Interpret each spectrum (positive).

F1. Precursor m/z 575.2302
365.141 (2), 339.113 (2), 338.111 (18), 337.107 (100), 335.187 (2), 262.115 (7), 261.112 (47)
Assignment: Tentative composition C31H36NaO9+. Estimated probability 0.60. RT = 4.6 min

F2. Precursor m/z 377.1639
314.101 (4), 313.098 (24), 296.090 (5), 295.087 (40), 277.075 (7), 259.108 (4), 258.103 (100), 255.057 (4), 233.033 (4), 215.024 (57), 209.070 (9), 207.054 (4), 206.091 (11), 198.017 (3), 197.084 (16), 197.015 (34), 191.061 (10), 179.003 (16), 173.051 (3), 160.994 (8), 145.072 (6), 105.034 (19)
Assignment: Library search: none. Candidate ion formulas, none certain: C18H25N4O3S+, score 0.16. RT = 4.6 min

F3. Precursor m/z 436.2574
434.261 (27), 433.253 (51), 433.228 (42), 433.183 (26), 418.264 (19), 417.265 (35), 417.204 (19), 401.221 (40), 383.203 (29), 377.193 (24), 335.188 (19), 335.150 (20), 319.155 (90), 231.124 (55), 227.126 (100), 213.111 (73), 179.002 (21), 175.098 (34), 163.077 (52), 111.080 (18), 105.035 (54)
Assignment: Tentative composition C20H38NO9+. RT = 4.7 min.
Peak formulas, by exact mass: 401.221 C20H33O8+ (H2O + NH3 lost); 383.203 C20H31O7+ (2 H2O + NH3 lost); 335.188 C19H27O5+; 319.155 C18H23O5+; 231.124 C11H19O5+; 227.126 C12H19O4+; 213.111 C11H17O4+; 175.098 C8H15O4+; 163.077 C10H11O2+; 111.080 C7H11O+; 105.035 C7H5O+

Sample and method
Organism or sample type: Homo sapiens
Instrument: maXis
Preparation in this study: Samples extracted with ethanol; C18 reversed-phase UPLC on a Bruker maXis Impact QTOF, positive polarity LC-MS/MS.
Material: skin swab
Clinical group: healthy late preterm infant
Method: C18 RP-UPLC maXis Impact positive mode
Tags: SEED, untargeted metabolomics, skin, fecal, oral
